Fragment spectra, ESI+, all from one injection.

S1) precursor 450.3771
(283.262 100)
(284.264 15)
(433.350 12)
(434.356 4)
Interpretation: Composition C24H52NO6+; not identified further. Some main peaks are unassigned, so the spectrum may be mixed. It comes off at 459 s.

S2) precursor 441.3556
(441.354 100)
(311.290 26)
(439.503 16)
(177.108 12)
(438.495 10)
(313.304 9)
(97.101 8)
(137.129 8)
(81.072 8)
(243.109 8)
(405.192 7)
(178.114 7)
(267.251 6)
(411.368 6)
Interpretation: Best ion formula, uncertain: C26H49O5+. This scan alone may not settle the call. It comes off at 478 s.

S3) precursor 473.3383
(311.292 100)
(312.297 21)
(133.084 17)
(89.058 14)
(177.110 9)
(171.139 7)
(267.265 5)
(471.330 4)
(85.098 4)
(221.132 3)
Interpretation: [M+Na]+ of C31H46O2; a weak lead is Phylloquinone, CC(=CCC1=C(C)C(=O)c2ccccc2C1=O)CCCC(C)CCCC(C)CCCC(C)C or something close to it. This scan alone may not settle the call. Confidence 0.53. It comes off at 476 s.
Peak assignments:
  m/z 311.292 C20H39O2+
Structure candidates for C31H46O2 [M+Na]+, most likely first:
  0.53 Phylloquinone, CC(=CCC1=C(C)C(=O)c2ccccc2C1=O)CCCC(C)CCCC(C)CCCC(C)C
  0.04 Cc1c2c(c3ccccc3c1O)OC(C)(CCCC(C)CCCC(C)CCCC(C)C)C=C2
  0.43 not listed

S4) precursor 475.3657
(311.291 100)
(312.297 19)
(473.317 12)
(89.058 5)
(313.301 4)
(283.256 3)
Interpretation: Best ion formula, uncertain: C26H51O7+. This scan alone may not settle the call. Some main peaks are unassigned, so the spectrum may be mixed. It comes off at 480 s.

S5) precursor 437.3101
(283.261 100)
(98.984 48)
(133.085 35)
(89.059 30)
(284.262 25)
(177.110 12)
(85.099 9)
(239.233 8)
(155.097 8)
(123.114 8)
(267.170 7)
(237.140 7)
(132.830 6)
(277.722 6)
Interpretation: Best ion formula, uncertain: C22H45O8+. This scan alone may not settle the call. It comes off at 446 s.

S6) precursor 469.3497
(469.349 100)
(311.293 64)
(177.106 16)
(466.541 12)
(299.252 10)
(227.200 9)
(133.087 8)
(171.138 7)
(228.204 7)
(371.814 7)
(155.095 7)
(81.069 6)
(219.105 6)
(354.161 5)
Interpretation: By mass alone: 171.138 C10H19O2+. It comes off at 474 s.

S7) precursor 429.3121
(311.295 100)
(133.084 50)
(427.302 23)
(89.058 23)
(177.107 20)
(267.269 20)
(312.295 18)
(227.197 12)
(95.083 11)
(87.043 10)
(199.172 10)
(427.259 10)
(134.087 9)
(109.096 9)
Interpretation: Best ion formula, uncertain: C26H41N2O3+. This scan alone may not settle the call. It comes off at 478 s.

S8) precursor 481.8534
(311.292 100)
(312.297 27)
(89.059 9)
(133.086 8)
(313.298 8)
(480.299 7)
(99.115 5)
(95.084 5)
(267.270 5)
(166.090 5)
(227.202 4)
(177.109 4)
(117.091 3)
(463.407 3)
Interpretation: By mass alone: 89.059 C4H9O2+. It comes off at 475 s.

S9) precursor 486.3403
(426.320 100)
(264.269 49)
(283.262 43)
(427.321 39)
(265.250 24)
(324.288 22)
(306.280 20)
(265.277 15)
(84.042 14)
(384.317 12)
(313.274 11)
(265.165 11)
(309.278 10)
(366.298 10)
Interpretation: C26H48NO7+; most likely C26H47NO7 as [M+H]+. No structure assigned. This scan alone may not settle the call. Confidence 0.75. It comes off at 453 s.
Peak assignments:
  m/z 426.320 C24H44NO5+
  m/z 366.298 C22H40NO3+
  m/z 324.288 C20H38NO2+
  m/z 313.274 C19H37O3+
  m/z 309.278 C20H37O2+
  m/z 306.280 C20H36NO+
  m/z 283.262 C18H35O2+
  m/z 265.165 C12H25O6+
  m/z 264.269 C18H34N+
Structure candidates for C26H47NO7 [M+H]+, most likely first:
  0.31 [(2S,3S,4R)-2-acetamido-3,4-diacetyloxyoctadecyl] acetate, CCCCCCCCCCCCCCC(OC(C)=O)C(OC(C)=O)C(COC(C)=O)NC(C)=O
  0.03 [(2R,3R,6S)-2-acetamido-3,6-diacetyloxyoctadecyl] acetate, CCCCCCCCCCCCC(CCC(OC(C)=O)C(COC(C)=O)NC(C)=O)OC(C)=O
  0.66 not listed

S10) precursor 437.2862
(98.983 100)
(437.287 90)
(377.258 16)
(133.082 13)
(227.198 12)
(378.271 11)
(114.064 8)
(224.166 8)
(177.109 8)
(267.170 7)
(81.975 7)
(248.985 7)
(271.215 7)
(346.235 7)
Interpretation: Best ion formula, uncertain: C23H42NaO6+. This scan alone may not settle the call. It comes off at 436 s.

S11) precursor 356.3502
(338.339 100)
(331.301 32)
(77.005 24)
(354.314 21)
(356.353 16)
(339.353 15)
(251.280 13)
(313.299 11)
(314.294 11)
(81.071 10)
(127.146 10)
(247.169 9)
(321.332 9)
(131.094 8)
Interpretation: Composition C22H46NO2+; not identified further. This scan alone may not settle the call. It comes off at 428 s.

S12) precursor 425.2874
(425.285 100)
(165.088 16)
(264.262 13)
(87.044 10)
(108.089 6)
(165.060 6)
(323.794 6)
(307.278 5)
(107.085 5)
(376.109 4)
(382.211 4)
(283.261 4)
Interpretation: Best ion formula, uncertain: C22H42NaO6+. This scan alone may not settle the call. It comes off at 453 s.

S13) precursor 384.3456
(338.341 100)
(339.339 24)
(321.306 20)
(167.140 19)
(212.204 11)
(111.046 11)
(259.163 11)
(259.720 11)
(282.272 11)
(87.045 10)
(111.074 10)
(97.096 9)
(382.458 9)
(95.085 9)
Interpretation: Best ion formula, uncertain: C23H46NO3+. It comes off at 462 s.

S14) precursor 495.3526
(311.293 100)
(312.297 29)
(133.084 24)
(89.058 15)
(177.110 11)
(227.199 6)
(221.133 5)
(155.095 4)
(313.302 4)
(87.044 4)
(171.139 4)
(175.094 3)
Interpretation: Best ion formula, uncertain: C24H52N2O6P+. This scan alone may not settle the call. Confidence 0.73. It comes off at 473 s.
Peak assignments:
  m/z 311.293 C20H39O2+
  m/z 227.199 C14H27O2+
  m/z 221.133 C17H17+
  m/z 87.044 C4H7O2+

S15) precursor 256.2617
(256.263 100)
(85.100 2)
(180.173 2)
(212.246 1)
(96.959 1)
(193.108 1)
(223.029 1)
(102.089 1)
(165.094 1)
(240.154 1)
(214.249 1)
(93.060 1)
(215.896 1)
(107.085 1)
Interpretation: Best ion formula, uncertain: C16H34NO+. This scan alone may not settle the call. It comes off at 423 s.

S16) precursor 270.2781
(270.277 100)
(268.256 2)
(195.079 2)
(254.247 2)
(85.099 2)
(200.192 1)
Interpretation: Composition C17H36NO+; not identified further. This scan alone may not settle the call. It comes off at 459 s.

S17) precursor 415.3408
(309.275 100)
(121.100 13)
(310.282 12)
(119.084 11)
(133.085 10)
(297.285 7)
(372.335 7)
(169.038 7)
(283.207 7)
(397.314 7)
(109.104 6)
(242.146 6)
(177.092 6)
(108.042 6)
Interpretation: Composition C24H47O5+; not identified further. This scan alone may not settle the call. Some main peaks are unassigned, so the spectrum may be mixed. It comes off at 465 s.

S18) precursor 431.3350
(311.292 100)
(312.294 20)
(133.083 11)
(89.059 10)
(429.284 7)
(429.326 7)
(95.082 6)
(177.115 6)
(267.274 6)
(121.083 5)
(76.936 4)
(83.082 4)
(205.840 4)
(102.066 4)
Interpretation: Best ion formula, uncertain: C24H47O6+. This scan alone may not settle the call. It comes off at 480 s.

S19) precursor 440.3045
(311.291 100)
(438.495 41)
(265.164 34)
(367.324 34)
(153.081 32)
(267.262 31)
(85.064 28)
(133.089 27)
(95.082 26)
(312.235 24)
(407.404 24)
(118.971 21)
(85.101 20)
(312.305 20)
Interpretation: By mass alone: 85.101 C6H13+. It comes off at 479 s.

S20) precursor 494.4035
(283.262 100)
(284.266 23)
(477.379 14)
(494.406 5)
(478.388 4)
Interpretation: Composition C26H56NO7+; not identified further. Some main peaks are unassigned, so the spectrum may be mixed. It comes off at 455 s.

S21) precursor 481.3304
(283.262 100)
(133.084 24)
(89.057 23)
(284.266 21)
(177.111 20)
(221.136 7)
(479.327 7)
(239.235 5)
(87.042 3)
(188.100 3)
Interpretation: Best ion formula, uncertain: C29H46NaO4+. This ion alone may not settle the call. Confidence 0.59. It comes off at 441 s.
Peak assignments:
  m/z 283.262 C18H35O2+

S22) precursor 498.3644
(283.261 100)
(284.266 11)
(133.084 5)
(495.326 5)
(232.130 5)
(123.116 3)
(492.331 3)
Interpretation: Best ion formula, uncertain: C24H52NO9+. The call may need more than this one scan. Some main peaks are unassigned, so the spectrum may be mixed. It comes off at 440 s.

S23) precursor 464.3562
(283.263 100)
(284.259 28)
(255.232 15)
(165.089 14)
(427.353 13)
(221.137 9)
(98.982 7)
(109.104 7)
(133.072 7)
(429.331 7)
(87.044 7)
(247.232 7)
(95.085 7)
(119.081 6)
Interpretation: Best ion formula, uncertain: C24H50NO7+. This scan alone may not settle the call. Confidence 0.79. It comes off at 451 s.
Peak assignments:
  m/z 284.259 C17H34NO2+
  m/z 283.263 C18H35O2+
  m/z 255.232 C16H31O2+
  m/z 95.085 C7H11+
  m/z 87.044 C4H7O2+

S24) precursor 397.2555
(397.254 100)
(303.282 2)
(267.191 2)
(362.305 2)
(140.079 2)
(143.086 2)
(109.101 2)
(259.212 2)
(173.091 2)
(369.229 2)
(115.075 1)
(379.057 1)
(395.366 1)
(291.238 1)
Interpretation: Best ion formula, uncertain: C20H38NaO6+. This ion alone may not settle the call. It comes off at 429 s.

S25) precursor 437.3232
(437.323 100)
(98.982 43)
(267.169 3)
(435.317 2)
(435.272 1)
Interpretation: Best ion formula, uncertain: C24H46NaO5+. This ion alone may not settle the call. It comes off at 464 s.

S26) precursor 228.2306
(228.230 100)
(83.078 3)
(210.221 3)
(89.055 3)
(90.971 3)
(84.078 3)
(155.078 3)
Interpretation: Best ion formula, uncertain: C14H30NO+. This scan alone may not settle the call. It comes off at 433 s.

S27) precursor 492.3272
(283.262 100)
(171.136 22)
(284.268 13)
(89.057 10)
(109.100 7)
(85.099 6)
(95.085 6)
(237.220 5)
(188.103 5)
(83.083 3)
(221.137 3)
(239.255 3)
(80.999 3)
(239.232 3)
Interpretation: By mass alone: 109.100 C8H13+, 95.085 C7H11+. It comes off at 440 s.

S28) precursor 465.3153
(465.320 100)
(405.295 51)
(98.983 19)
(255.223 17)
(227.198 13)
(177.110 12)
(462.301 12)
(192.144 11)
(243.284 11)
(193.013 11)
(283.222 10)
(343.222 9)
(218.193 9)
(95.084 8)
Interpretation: Best ion formula, uncertain: C25H46NaO6+. This scan alone may not settle the call. It comes off at 465 s.

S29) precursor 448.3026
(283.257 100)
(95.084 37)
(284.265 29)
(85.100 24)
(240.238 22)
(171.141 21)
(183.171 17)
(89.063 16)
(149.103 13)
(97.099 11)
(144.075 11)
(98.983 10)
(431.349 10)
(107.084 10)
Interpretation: Best ion formula, uncertain: C26H42NO5+. This scan alone may not settle the call. Some main peaks are unassigned, so the spectrum may be mixed. It comes off at 446 s.

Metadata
Source: Homo sapiens
Instrument: maXis impact HD
Extract: 90% ethanol-water
Material: stool (fecal swab)
Method: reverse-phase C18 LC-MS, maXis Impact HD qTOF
Title: American Gut Phase 1 - Metabolomics
Tags: human, stool, fecal, metabolome
